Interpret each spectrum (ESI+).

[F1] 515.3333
(70.0650 55) (C4H8N+)
(71.0490 13) (C4H7O+)
(74.0235 5) (C2H4NO2+)
(84.0805 5) (C5H10N+)
(88.0755 8) (C4H10NO+)
(96.0806 10) (C6H10N+)
(97.0283 10) (C5H5O2+)
(112.0756 10) (C6H10NO+)
(114.0549 36) (C5H8NO2+)
(116.0705 100) (C5H10NO2+)
(126.0548 7) (C6H8NO2+)
(156.0657 6) (C7H10NO3+)
(157.0974 15) (C7H13N2O2+)
(158.0813 26) (C7H12NO3+)
(166.0863 10) (C9H12NO2+)
(227.1032 8) (C10H15N2O4+)
(241.1189 13) (C11H17N2O4+)
(253.1191 8) (C12H17N2O4+)
(271.1294 7) (C12H19N2O5+)
(324.2543 30) (C19H34NO3+)
(342.2651 45) (C19H36NO4+)
(385.3094 10)
(401.3034 8)
(453.2991 15)
(467.3128 13) (C25H43N2O6+ loss of CH4O2)
(485.3245 24) (C25H45N2O7+ loss of CH2O)
(497.3247 12) (C26H45N2O7+ loss of H2O)
(515.3346 23) (C26H47N2O8+ (precursor))
Which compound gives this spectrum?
Tentative composition C26H47N2O8+. RT = 484 s

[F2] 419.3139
(69.0699 2)
(70.0652 16) (C4H8N+)
(71.0492 2)
(83.0855 1)
(84.0808 4) (C5H10N+)
(97.1013 1)
(111.0917 2)
(112.0758 25) (C6H10NO+)
(114.0551 6) (C5H8NO2+)
(116.0707 26) (C5H10NO2+)
(139.0867 2)
(140.0708 2)
(157.0973 100) (C7H13N2O2+)
(158.0814 6) (C7H12NO3+)
(175.1080 9) (C7H15N2O3+)
(183.0768 3)
(199.1081 1)
(324.2538 3)
(342.2645 2)
(347.2701 1)
(365.2804 4) (C21H37N2O3+ loss of 3 H2O)
(383.2915 5) (C21H39N2O4+ loss of 2 H2O)
(401.3020 13) (C21H41N2O5+ loss of H2O)
Best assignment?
Tentative composition C21H43N2O6+. RT = 482 s

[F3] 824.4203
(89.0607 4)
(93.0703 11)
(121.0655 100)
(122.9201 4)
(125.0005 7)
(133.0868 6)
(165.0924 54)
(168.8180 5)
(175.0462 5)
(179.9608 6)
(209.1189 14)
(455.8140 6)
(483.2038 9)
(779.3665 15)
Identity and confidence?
By mass alone: 121.0655 C8H9O+, 93.0703 C7H9+. RT = 492 s

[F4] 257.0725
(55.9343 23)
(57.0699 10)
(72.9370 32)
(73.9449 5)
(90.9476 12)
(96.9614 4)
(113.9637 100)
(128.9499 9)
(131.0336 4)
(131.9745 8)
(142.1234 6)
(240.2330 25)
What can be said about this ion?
Reads as iron adduct ion (FeC10H19NO3+). RT = 486 s

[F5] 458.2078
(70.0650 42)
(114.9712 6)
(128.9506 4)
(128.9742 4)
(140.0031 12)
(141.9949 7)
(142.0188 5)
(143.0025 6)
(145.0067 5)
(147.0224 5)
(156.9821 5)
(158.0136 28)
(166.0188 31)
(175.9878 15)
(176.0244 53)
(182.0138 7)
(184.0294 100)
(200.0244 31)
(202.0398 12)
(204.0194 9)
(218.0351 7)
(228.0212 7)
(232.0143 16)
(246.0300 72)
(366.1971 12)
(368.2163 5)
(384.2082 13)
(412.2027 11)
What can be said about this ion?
Neutral losses: CH2O2 to 412.2027, C2H2O3 to 384.2082. By mass alone: 70.0650 C4H8N+. RT = 488 s

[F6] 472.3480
(69.0698 5) (C5H9+)
(73.0647 5) (C4H9O+)
(83.0855 1)
(85.1011 30) (C6H13+)
(87.0439 4) (C4H7O2+)
(89.0596 100) (C4H9O2+)
(117.0911 6) (C6H13O2+)
(129.1276 4)
(133.0860 38) (C6H13O3+)
(173.1541 6) (C10H21O2+)
(177.1127 10) (C8H17O4+)
(217.1806 2)
(221.1395 2)
(228.0199 7)
(246.0314 2)
(270.0298 1)
(296.2070 1)
(371.2295 2)
(455.3227 4)
Annotation?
[M+NH4]+ of C22H46O9; best candidate, uncertain: CCCCCCOCCOCCOCCOCCOCCOCCOCCOCCO. RT = 488 s.
Candidates for C22H46O9 [M+NH4]+, with the chance of each: 59% CCCCCCOCCOCCOCCOCCOCCOCCOCCOCCO; 8% CCC(C)CCOCCOCCOCCOCCOCCOCCOCCOCCO; 33% other

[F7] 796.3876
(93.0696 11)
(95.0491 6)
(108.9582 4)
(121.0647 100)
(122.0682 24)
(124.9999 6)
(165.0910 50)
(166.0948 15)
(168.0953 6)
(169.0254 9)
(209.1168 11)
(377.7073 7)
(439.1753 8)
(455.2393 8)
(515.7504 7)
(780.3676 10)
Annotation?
By mass alone: 121.0647 C8H9O+, 95.0491 C6H7O+, 93.0696 C7H9+. RT = 494 s

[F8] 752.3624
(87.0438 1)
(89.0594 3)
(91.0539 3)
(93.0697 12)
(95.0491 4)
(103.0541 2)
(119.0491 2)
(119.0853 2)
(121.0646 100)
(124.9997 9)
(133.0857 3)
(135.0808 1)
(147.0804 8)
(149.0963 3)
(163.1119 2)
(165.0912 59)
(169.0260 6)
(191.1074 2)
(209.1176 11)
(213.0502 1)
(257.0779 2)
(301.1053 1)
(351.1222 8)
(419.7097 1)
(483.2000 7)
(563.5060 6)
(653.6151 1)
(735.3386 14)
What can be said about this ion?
By mass alone: 93.0697 C7H9+. Tentative formulas, best first: C34H59NO15P+, score 0.30; C36H59KNO13+, score 0.13. RT = 486 s

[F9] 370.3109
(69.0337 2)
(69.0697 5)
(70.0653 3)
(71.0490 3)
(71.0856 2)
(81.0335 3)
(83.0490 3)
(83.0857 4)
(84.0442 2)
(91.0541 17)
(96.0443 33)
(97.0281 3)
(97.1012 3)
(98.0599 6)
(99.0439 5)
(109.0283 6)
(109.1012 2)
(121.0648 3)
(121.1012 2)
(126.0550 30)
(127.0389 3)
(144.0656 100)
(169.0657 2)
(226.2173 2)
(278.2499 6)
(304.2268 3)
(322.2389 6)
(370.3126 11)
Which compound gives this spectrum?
Tentative composition C25H40NO+. A better scan would help confirm this. Some main peaks are unassigned, so the spectrum may be mixed. RT = 488 s

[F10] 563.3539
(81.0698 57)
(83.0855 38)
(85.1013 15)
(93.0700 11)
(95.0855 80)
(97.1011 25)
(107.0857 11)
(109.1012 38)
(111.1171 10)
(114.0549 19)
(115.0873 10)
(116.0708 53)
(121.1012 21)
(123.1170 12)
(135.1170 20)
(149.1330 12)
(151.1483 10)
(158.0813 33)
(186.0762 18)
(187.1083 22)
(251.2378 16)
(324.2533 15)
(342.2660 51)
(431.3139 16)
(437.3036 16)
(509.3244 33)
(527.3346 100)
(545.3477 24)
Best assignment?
By mass alone: 158.0813 C7H12NO3+, 151.1483 C11H19+, 149.1330 C11H17+, 135.1170 C10H15+, 123.1170 C9H15+, 121.1012 C9H13+, 116.0708 C5H10NO2+, 115.0873 C5H11N2O+, 114.0549 C5H8NO2+, 111.1171 C8H15+, 109.1012 C8H13+, 107.0857 C8H11+, 97.1011 C7H13+, 95.0855 C7H11+, 93.0700 C7H9+, 85.1013 C6H13+, 83.0855 C6H11+, 81.0698 C6H9+. RT = 493 s

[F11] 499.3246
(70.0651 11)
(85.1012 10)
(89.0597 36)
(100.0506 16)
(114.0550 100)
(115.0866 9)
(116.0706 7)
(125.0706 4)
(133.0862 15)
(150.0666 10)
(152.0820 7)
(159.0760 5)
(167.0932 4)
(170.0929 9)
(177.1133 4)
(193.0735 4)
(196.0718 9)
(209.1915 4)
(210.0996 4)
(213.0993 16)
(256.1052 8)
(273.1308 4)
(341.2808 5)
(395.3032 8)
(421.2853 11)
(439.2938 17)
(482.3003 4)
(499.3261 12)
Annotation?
By mass alone: 152.0820 C7H10N3O+, 133.0862 C6H13O3+, 116.0706 C5H10NO2+, 115.0866 C5H11N2O+, 114.0550 C5H8NO2+, 100.0506 C3H6N3O+, 89.0597 C4H9O2+, 85.1012 C6H13+, 70.0651 C4H8N+. Tentative formulas, best first: C23H43N6O6+, score 0.37. RT = 492 s

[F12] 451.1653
(71.0493 5) (C4H7O+)
(73.0648 4) (C4H9O+)
(74.0598 5)
(75.0440 3)
(82.9892 7) (H4O3P+)
(83.0491 53) (C5H7O+)
(101.0597 3)
(117.0099 35)
(128.1068 4)
(135.0205 16) (C4H8O3P+)
(147.0207 15) (C5H8O3P+)
(147.1169 3)
(165.0312 75) (C5H10O4P+)
(175.0156 68) (C6H8O4P+)
(181.0258 8) (C5H10O5P+)
(227.0476 7) (C10H12O4P+)
(231.0781 16) (C10H16O4P+)
(275.0685 28)
(297.1684 3)
(313.1197 9) (C15H22O5P+)
(321.0287 13) (C11H15O7P2+)
(331.1307 100)
(331.1768 3)
(339.0399 12) (C11H17O8P2+)
(377.0926 26) (C15H23O7P2+ loss of C4H10O)
(387.1894 5)
(395.1024 46) (C15H25O8P2+ loss of C4H8)
Identity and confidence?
Tentative composition C19H33O8P2+. RT = 484 s

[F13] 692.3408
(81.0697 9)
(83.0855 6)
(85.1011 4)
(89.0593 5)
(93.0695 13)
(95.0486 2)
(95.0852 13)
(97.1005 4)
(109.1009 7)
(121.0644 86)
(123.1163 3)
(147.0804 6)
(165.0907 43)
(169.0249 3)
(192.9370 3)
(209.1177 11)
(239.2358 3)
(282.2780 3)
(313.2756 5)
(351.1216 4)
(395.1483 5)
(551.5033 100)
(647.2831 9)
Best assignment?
By mass alone: 109.1009 C8H13+, 95.0852 C7H11+, 93.0695 C7H9+, 83.0855 C6H11+, 81.0697 C6H9+. RT = 480 s

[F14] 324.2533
(66.9974 2)
(67.0540 7) (C5H7+)
(69.0698 11) (C5H9+)
(70.0650 99) (C4H8N+)
(71.0491 12) (C4H7O+)
(71.0683 10)
(74.0234 6) (C2H4NO2+)
(79.0544 3)
(83.0854 7) (C6H11+)
(88.0760 3)
(97.0756 3)
(97.1011 5) (C7H13+)
(98.0599 4)
(107.0852 3)
(109.1011 3)
(115.0866 100)
(116.0706 46) (C5H10NO2+)
(116.0901 32)
(121.1010 4) (C9H13+)
(306.2633 4)
(324.2549 12) (C19H34NO3+ (precursor))
Identity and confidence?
Tentative composition C19H34NO3+. This ion alone may not settle the call. RT = 489 s

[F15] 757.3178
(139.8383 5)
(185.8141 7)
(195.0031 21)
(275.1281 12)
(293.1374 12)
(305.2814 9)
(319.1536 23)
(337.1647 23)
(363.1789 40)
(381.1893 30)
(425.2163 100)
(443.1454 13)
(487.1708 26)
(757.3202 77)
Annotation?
Tentative formulas, best first: C38H49N2O14+, score 0.09. RT = 487 s

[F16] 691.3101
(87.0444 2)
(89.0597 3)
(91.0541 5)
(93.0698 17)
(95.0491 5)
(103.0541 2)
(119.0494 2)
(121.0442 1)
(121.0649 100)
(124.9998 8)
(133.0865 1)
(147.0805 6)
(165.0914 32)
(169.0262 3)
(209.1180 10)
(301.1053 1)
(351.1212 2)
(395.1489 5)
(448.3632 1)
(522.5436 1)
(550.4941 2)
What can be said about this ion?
By mass alone: 121.0649 C8H9O+, 95.0491 C6H7O+, 93.0698 C7H9+. Tentative formulas, best first: C37H48NaO11+, score 0.23. RT = 484 s

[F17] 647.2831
(87.0442 3)
(91.0543 6) (C7H7+)
(93.0698 15) (C7H9+)
(95.0492 5) (C6H7O+)
(103.0540 3)
(119.0494 2)
(121.0648 100) (C8H9O+)
(125.0002 8) (C2H6O4P+)
(147.0807 6) (C10H11O+)
(165.0913 39) (C10H13O2+)
(169.0265 3)
(209.1181 8) (C12H17O3+)
(331.8473 2)
(351.1219 2)
(395.1486 5) (C16H28O9P+)
Identity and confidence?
Tentative composition C30H48O13P+. RT = 480 s.
Candidates for C30H47O13P [M+H]+, with the chance of each: 14% O=P(O)(OCCOCCOCCOCCOCCOc1ccccc1)OCCOCCOCCOCCOc1ccccc1 (in silico); 86% other

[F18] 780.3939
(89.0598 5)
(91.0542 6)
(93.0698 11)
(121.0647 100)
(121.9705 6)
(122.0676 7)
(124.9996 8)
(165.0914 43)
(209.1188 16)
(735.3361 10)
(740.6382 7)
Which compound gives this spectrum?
Neutral losses: C2H7N to 735.3361. By mass alone: 121.0647 C8H9O+, 93.0698 C7H9+, 91.0542 C7H7+. RT = 487 s

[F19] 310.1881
(86.0349 16)
(98.1133 6)
(108.9154 6)
(110.0348 6) (C4H4N3O+)
(112.0507 19) (C4H6N3O+)
(113.0347 36) (C4H5N2O2+)
(114.0297 9) (C3H4N3O2+)
(129.0407 86)
(137.0459 100) (C5H5N4O+)
(150.1022 6) (C8H12N3+)
(152.0570 20) (C5H6N5O+)
(168.0516 17) (C5H6N5O2+)
(169.0978 7) (C8H13N2O2+)
(180.0519 97) (C6H6N5O2+)
(185.1035 7) (C7H13N4O2+)
(236.1153 13)
(310.1870 17) (C14H24N5O3+ (precursor))
Best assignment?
Tentative composition C14H24N5O3+. RT = 483 s

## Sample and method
Sample origin: Burkholderia
MS platform: Orbitrap ID-X
Preparation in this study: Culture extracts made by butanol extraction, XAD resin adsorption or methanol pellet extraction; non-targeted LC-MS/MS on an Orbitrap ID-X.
Run details: extract: butanol; method: Orbitrap ID-X LC-MS/MS; medium: M20
Data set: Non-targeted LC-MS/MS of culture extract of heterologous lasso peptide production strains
